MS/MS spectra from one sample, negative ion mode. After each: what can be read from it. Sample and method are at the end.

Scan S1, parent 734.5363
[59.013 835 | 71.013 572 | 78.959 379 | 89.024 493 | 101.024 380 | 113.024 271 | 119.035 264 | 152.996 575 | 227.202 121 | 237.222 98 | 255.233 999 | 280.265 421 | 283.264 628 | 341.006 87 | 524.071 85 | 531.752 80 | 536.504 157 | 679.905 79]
Low-mass fragments fit 113.024 C5H5O3-, 101.024 C4H5O3-, 89.024 C3H5O3-, 71.013 C3H3O2-, 59.013 C2H3O2-. Ranked ion formulas (unconfirmed): C39H77NO9P- 0.50. Retention 9.0 min.

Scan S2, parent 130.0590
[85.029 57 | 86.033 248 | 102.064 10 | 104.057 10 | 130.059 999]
The ion is C6H9O3-. What was isolated is the M+1 isotope of that ion. Retention 7.7 min.

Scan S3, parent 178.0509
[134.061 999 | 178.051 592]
Mass differences fit CO2 to 134.061. [M-H]- of C9H9NO3; a weak lead is Hippuric acid, O=C(O)CNC(=O)c1ccccc1 or something close to it. Confidence 0.69. Retention 9.5 min.
Chance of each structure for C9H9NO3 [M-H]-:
  Hippuric acid, O=C(O)CNC(=O)c1ccccc1: 35%
  not listed: 65%

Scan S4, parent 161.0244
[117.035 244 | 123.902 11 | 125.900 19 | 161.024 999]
Mass differences fit CO2 to 117.035. [M-H]- of C9H6O3; best candidate, uncertain: 4-Hydroxycoumarin, O=c1cc(O)c2ccccc2o1. Likely class: Coumarins and derivatives. Confidence 0.53. Retention 7.8 min.
Chance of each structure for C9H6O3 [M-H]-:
  4-Hydroxycoumarin, O=c1cc(O)c2ccccc2o1: 53%
  not listed: 47%

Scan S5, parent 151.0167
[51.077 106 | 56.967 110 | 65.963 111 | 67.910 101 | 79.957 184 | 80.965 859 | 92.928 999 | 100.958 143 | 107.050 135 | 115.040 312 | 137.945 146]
Likely inorganic or metal-containing ion. Confidence 0.80. Retention 7.9 min.

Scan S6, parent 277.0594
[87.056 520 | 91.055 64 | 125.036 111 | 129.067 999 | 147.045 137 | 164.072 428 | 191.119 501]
Peaks explained: 164.072 C9H10NO2-, 129.067 C5H9N2O2-, 87.056 C3H7N2O-. Likely Thymidine, Cc1cn(C2CC(O)C(CO)O2)c(=O)[nH]c1=O (C10H14N2O5, [M+Cl]-). Confidence 0.86. Retention 9.4 min.
Chance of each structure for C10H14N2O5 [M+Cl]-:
  Thymidine, Cc1cn(C2CC(O)C(CO)O2)c(=O)[nH]c1=O: 86%
  not listed: 14%

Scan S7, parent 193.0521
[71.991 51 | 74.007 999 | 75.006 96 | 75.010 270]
Likely formula C10H11NOS ([M-H]-, ion C10H10NOS-). Likely class: Benzene and substituted derivatives. What was isolated is the M+1 isotope of that ion. Confidence 0.90. Retention 9.2 min.

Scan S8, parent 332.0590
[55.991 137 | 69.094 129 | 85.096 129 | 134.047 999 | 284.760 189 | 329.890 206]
[M+Cl]- of C11H15N5O3S; best candidate, uncertain: 5'-methylthioadenosine, CSCC1OC(n2cnc3c(N)ncnc32)C(O)C1O. Confidence 0.64. Retention 8.6 min.
Chance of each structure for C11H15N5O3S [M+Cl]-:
  5'-methylthioadenosine, CSCC1OC(n2cnc3c(N)ncnc32)C(O)C1O: 64%
  not listed: 36%

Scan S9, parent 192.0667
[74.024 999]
[M-H]- of C10H11NO3; probably Phenylacetylglycine, O=C(O)CNC(=O)Cc1ccccc1 or a near isomer. Confidence 0.74. Retention 9.0 min.
Chance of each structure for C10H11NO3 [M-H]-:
  Phenylacetylglycine, O=C(O)CNC(=O)Cc1ccccc1: 40%
  not listed: 60%

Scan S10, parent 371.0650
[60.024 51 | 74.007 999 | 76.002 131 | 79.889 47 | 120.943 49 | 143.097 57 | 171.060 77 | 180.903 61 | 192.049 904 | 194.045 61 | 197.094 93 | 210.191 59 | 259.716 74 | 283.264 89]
[M+Cl]- of C16H18N2O4S; probably Penicillin G, CC1(C)SC2C(NC(=O)Cc3ccccc3)C(=O)N2C1C(=O)O or a near isomer. What was isolated is the M+2 isotope of that ion. Confidence 0.87. Retention 9.2 min.

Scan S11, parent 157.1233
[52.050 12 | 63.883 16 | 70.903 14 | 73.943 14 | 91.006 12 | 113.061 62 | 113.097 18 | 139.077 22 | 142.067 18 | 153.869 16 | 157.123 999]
Fragment formulas: 113.097 C7H13O-, 113.061 C6H9O2-. Likely formula C9H18O2 ([M-H]-, ion C9H17O2-). Retention 7.7 min.

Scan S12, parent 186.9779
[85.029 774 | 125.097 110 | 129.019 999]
No annotation. Retention 9.5 min.

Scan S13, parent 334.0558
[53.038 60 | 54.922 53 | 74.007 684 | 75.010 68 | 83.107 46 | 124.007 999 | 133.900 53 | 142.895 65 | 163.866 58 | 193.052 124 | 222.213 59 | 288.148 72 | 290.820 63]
Likely 5'-methylthioadenosine, CSCC1OC(n2cnc3c(N)ncnc32)C(O)C1O (C11H15N5O3S, [M+Cl]-). What was isolated is the M+2 isotope of that ion. Confidence 0.77. Retention 9.1 min.

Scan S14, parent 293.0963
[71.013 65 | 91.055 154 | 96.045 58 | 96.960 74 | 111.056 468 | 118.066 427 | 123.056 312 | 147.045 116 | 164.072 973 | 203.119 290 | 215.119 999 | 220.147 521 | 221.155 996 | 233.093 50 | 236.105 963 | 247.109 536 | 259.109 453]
Mass differences fit H2S to 259.109. Low-mass fragments fit 123.056 C6H7N2O-, 118.066 C8H8N-, 111.056 C5H7N2O-, 91.055 C7H7-, 71.013 C3H3O2-. Retention 9.4 min.

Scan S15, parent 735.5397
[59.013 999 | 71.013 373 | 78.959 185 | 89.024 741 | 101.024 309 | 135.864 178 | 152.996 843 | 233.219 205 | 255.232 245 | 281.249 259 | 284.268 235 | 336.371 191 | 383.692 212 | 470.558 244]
Low-mass fragments fit 101.024 C4H5O3-, 89.024 C3H5O3-, 71.013 C3H3O2-, 59.013 C2H3O2-. Retention 9.0 min.

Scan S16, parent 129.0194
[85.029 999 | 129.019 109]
Mass differences fit CO2 to 85.029. Likely formula C5H6O4 ([M-H]-, ion C5H5O4-). Confidence 0.82. Retention 8.1 min.
Chance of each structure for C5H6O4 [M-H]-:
  Itaconic acid, C=C(CC(=O)O)C(=O)O: 12%
  2-(4-oxooxetan-2-yl)acetic acid, O=C(O)CC1CC(=O)O1: 4%
  not listed: 84%

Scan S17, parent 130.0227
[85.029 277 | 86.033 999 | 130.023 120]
Mass differences fit CO2 to 86.033. The ion is C5H5O4-. What was isolated is the M+1 isotope of that ion. Retention 9.0 min.

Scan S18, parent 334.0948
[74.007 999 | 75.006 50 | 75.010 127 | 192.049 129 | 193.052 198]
[M-H]- of C16H18N2O4S; probably Penicillin G, CC1(C)SC2C(NC(=O)Cc3ccccc3)C(=O)N2C1C(=O)O or a near isomer. Likely class: Peptidomimetics. What was isolated is the M+1 isotope of that ion. Confidence 0.84. Retention 9.2 min.

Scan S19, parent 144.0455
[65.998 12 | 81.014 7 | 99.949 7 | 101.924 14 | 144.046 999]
Mass differences fit C6H6 to 65.998. Likely formula C9H7NO ([M-H]-, ion C9H6NO-). Retention 8.0 min.

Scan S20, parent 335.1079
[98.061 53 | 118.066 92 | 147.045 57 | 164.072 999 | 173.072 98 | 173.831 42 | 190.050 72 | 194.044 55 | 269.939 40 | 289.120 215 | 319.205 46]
Likely formula C15H18N2O2S ([M+HCOO]-, ion C16H19N2O4S-). This ion alone may not settle the call. Confidence 0.80. Retention 8.9 min.

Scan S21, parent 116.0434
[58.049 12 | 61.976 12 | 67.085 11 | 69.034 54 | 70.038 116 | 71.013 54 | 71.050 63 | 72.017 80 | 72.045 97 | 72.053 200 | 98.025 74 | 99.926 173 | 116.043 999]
Mass differences fit CO2 to 72.053, CH2O2 to 70.038. The ion is C5H7O3-. What was isolated is the M+1 isotope of that ion. Retention 8.2 min.

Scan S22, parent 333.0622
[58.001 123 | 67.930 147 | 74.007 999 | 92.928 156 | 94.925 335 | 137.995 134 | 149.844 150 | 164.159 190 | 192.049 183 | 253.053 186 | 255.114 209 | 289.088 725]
Ion formula probably C11H15ClN5O3S-. What was isolated is the M+1 isotope of that ion. The spectrum may be mixed. Retention 8.8 min.

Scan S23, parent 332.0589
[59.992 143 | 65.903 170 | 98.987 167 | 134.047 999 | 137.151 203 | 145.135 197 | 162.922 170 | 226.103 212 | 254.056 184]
[M+Cl]- of C11H15N5O3S; best candidate, uncertain: 5'-methylthioadenosine, CSCC1OC(n2cnc3c(N)ncnc32)C(O)C1O. Retention 9.4 min.

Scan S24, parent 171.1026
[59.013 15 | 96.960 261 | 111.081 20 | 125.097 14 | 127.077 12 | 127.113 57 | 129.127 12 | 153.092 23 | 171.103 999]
The ion is C9H15O3-. The spectrum may be mixed. Retention 7.6 min.

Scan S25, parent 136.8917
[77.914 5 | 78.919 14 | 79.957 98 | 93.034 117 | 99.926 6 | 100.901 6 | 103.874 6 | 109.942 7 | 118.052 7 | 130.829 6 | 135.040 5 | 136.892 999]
Likely inorganic or metal-containing ion. Confidence 0.80. Retention 8.2 min.

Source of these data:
Source: Mus musculus
Mass spectrometer: Thermo Exactive Plus Orbitrap
Time: 9 h
Material: bone marrow-derived macrophages
Method: HILIC, negative mode
Treatment: cystine starvation plus LPS
Genotype: wild type
This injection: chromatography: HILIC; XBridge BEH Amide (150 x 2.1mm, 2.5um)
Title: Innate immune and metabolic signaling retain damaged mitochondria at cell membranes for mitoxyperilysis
